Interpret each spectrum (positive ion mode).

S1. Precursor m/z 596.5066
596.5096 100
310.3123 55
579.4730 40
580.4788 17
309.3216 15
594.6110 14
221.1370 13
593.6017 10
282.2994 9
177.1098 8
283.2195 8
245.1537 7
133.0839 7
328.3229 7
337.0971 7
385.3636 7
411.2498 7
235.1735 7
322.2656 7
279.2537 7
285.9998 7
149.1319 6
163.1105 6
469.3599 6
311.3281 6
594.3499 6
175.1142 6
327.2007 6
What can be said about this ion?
Ion formula probably C32H70NO8+. This scan alone may not settle the call. Retention time: 515 s.

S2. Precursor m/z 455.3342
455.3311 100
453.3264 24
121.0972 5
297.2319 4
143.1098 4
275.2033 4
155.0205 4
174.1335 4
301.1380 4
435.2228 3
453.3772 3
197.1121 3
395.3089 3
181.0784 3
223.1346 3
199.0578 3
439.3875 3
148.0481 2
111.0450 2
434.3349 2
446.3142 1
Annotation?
Fragments with one fitting formula: 174.1335 C6H16N5O+, 111.0450 C6H7O2+. Retention time: 480 s.

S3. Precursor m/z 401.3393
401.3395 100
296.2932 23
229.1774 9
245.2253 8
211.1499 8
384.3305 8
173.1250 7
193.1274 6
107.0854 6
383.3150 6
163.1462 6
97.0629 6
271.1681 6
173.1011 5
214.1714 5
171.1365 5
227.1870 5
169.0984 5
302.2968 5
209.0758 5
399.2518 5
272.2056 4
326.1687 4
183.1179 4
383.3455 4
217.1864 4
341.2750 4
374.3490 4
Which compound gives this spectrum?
Composition C27H45O2+; not identified further. This scan alone may not settle the call. Retention time: 490 s.

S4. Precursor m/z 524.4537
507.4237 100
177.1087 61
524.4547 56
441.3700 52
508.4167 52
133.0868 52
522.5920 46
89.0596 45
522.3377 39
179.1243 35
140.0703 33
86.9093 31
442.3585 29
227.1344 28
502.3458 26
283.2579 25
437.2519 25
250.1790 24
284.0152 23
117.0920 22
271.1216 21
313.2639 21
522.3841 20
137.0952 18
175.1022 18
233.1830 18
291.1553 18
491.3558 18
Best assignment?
Composition C28H62NO7+; not identified further. This scan alone may not settle the call. Retention time: 482 s.

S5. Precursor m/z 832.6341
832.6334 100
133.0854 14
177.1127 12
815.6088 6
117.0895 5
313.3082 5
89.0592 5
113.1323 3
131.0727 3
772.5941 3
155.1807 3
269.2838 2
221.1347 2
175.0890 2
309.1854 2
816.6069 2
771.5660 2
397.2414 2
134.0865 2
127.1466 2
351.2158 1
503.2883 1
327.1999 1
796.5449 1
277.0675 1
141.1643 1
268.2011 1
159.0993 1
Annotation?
Ion formula probably C42H90NO14+. Estimated probability 0.82. Retention time: 471 s.
Peaks:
  832.6334 C42H90NO14+ precursor
  816.6069 C41H86NO14+
  815.6088 C42H87O14+
  397.2414 C18H37O9+
  351.2158 C20H31O5+
  327.1999 C14H31O8+
  313.3082 C20H41O2+
  309.1854 C21H25O2+
  269.2838 C18H37O+
  177.1127 C8H17O4+
  141.1643 C10H21+
  133.0854 C6H13O3+
  127.1466 C9H19+
  117.0895 C6H13O2+
  113.1323 C8H17+
  89.0592 C4H9O2+

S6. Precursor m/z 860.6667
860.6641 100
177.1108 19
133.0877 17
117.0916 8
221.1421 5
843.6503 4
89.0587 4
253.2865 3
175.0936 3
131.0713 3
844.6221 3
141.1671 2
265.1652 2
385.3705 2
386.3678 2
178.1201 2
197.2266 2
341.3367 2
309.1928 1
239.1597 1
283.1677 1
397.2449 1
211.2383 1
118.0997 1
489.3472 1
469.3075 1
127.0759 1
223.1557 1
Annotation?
Ion formula probably C44H94NO14+. Estimated probability 0.65. Retention time: 505 s.
Peaks:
  860.6641 C44H94NO14+ precursor
  283.1677 C19H23O2+
  265.1652 C12H25O6+
  253.2865 C18H37+
  197.2266 C14H29+
  177.1108 C8H17O4+
  131.0713 C6H11O3+
  127.0759 C7H11O2+
  117.0916 C6H13O2+
  89.0587 C4H9O2+

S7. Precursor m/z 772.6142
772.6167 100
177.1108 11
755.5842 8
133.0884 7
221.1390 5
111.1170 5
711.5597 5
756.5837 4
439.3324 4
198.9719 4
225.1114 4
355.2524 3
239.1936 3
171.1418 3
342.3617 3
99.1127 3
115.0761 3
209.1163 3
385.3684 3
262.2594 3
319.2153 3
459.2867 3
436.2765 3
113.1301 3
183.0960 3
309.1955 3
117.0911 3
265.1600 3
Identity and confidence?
Ion formula probably C40H86NO12+. Estimated probability 0.58. Retention time: 510 s.
Peaks:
  772.6167 C40H86NO12+ precursor
  756.5837 C39H82NO12+
  755.5842 C40H83O12+
  711.5597 C38H79O11+
  385.3684 C24H49O3+
  265.1600 C19H21O+
  225.1114 C12H17O4+
  221.1390 C10H21O5+
  209.1163 C12H17O3+
  198.9719 C3H3O10+
  177.1108 C8H17O4+
  117.0911 C6H13O2+
  115.0761 C6H11O2+
  111.1170 C8H15+

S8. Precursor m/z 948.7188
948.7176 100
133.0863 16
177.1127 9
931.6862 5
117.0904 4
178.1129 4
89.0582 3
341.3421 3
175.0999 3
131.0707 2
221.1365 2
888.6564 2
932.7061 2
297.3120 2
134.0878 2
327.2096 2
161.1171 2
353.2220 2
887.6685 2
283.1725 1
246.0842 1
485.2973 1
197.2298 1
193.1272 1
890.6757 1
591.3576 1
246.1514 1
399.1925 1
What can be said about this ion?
Ion formula probably C48H102NO16+. Estimated probability 0.58. Retention time: 503 s.
Ranked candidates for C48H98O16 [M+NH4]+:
  CCCCCCCCCCCCCCCCCCOCCOCCOCCOCCOCCOCCOCCOCCOCCOCCOCCOCCOCCOCCOCCO, p=0.20
  not listed, p=0.80
Peaks:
  948.7176 C48H102NO16+ precursor
  931.6862 C48H99O16+
  888.6564 C45H94NO15+
  887.6685 C46H95O15+
  591.3576 C26H55O14+
  341.3421 C22H45O2+
  327.2096 C25H27+
  283.1725 C12H27O7+
  221.1365 C10H21O5+
  177.1127 C8H17O4+
  161.1171 C8H17O3+
  133.0863 C6H13O3+
  131.0707 C6H11O3+
  117.0904 C6H13O2+

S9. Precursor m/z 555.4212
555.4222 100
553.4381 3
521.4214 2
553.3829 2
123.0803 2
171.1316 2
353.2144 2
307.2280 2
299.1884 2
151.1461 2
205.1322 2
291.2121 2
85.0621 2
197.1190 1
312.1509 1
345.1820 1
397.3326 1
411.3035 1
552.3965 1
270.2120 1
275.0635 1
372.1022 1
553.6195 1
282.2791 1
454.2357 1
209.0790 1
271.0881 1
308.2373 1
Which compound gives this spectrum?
Ion formula probably C30H60NaO7+. Another ion of the same compound would help confirm this. Retention time: 524 s.

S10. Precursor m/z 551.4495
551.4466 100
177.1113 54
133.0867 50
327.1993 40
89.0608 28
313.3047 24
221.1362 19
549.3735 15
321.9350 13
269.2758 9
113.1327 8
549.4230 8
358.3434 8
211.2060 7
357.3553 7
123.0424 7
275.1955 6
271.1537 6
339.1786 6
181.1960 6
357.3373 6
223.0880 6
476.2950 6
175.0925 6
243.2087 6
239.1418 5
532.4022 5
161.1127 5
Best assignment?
Ion formula probably C30H63O8+. Estimated probability 0.69. Retention time: 479 s.
Ranked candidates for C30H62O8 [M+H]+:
  CCCCCCCCCCCCCCCCOCCOCCOCCOCCOCCOCCOCCO, p=0.38
  CCCCCCCCCCOCCOCCOCCOCCOCCOCCOCCOCCCCCC, p=0.03
  not listed, p=0.59
Peaks:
  551.4466 C30H63O8+ precursor
  357.3373 C22H45O3+
  327.1993 C14H31O8+
  271.1537 C14H23O5+
  243.2087 C18H27+
  211.2060 C14H27O+
  181.1960 C13H25+
  113.1327 C8H17+

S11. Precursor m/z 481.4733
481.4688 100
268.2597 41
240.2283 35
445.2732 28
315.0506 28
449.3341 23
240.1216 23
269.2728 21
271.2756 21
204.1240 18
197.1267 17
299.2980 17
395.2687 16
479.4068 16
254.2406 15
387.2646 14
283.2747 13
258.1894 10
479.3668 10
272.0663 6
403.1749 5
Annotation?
Ion formula probably C30H61N2O2+. This scan alone may not settle the call. Retention time: 540 s.

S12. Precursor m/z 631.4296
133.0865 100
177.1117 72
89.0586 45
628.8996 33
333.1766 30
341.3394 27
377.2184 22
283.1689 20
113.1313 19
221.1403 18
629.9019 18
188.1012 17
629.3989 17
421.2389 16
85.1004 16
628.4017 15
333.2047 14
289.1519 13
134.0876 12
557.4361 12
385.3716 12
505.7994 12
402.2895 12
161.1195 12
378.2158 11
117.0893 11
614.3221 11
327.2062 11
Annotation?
Fragments with one fitting formula: 113.1313 C8H17+, 89.0586 C4H9O2+, 85.1004 C6H13+. Retention time: 494 s.

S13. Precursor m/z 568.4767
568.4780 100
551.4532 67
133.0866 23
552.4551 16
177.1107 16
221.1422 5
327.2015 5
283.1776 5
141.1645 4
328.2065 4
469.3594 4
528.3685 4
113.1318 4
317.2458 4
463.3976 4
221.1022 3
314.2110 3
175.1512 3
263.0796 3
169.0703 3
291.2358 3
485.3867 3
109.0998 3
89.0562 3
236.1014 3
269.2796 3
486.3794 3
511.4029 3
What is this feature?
Tentatively CCCCCCCCCCCCCCCCOCCOCCOCCOCCOCCOCCOCCO or a related isomer (C30H62O8, [M+NH4]+). Likely class: Organooxygen compounds. This scan alone may not settle the call. Estimated probability 0.61. Retention time: 479 s.
Ranked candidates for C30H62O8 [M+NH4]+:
  CCCCCCCCCCCCCCCCOCCOCCOCCOCCOCCOCCOCCO, p=0.61
  not listed, p=0.39
Peaks:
  568.4780 C30H66NO8+ precursor
  551.4532 C30H63O8+
  463.3976 C26H55O6+
  327.2015 C14H31O8+
  221.1022 C9H17O6+
  169.0703 C5H13O6+
  141.1645 C10H21+
  113.1318 C8H17+
  109.0998 C8H13+

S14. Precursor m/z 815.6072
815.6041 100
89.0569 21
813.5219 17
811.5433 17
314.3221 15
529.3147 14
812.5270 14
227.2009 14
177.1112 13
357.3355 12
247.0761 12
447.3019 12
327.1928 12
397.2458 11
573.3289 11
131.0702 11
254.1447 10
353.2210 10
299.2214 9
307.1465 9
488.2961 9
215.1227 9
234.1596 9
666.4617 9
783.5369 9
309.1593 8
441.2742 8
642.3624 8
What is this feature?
Ion formula probably C42H87O14+. Another ion of the same compound would help confirm this. Retention time: 472 s.

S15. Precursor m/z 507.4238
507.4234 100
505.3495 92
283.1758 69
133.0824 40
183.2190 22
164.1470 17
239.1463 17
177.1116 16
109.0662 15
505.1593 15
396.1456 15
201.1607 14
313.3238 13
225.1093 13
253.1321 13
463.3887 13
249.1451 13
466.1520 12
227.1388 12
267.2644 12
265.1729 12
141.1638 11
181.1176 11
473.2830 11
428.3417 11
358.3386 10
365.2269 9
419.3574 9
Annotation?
Ion formula probably C28H59O7+. Some main peaks are unassigned, so the spectrum may be mixed. Retention time: 482 s.

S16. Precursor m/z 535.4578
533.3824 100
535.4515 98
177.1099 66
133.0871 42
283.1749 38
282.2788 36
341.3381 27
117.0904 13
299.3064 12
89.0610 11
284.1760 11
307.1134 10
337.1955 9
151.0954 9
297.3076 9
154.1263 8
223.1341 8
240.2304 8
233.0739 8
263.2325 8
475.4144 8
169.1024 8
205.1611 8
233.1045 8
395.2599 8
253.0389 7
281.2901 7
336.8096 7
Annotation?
Ion formula probably C30H63O7+. Retention time: 515 s.

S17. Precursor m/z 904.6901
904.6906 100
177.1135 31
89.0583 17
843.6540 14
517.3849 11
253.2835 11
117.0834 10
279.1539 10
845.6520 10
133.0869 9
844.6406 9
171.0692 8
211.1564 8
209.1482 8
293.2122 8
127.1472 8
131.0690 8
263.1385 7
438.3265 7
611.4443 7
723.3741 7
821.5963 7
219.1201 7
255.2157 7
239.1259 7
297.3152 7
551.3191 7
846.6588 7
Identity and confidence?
Fragments with one fitting formula: 127.1472 C9H19+, 89.0583 C4H9O2+. Retention time: 506 s.

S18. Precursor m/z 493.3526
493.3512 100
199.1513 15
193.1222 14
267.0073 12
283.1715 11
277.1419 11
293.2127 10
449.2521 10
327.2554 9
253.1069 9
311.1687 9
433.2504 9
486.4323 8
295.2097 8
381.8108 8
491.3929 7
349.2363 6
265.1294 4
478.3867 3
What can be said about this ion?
Ion formula probably C27H50NaO6+. This scan alone may not settle the call. Retention time: 537 s.

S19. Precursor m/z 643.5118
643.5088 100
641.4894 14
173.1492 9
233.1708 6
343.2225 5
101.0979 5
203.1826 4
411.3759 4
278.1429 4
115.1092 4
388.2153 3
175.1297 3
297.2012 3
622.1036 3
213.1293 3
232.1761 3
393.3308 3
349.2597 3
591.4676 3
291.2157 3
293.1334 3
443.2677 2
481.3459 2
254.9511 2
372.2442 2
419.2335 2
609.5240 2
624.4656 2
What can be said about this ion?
Ion formula probably C35H72NaO8+. Another ion of the same compound would help confirm this. Retention time: 556 s.

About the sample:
Organism or sample type: Homo sapiens
Acquired on: maXis
Preparation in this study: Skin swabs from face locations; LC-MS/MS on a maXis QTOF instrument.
Material: facial skin swab
Time: day 14, 84 hours after use
Treatment: Colgate facial cleanser
Project: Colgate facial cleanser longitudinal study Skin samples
Keywords: Facial cleanser, skin, temporal
Repository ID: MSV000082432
